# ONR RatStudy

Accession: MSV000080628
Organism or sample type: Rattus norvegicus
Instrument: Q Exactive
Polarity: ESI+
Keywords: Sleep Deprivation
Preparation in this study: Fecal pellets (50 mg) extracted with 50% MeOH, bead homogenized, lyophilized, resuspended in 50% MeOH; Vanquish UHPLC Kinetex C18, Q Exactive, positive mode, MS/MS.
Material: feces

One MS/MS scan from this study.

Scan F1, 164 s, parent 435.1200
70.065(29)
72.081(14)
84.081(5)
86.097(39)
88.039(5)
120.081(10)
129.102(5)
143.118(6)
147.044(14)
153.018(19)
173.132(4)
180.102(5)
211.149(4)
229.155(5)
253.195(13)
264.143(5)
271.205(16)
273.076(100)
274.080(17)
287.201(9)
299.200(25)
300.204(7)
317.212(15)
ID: By mass alone: 120.081 C8H10N+, 88.039 C3H6NO2+, 86.097 C5H12N+, 84.081 C5H10N+, 72.081 C4H10N+, 70.065 C4H8N+. No formula scored well. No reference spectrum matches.
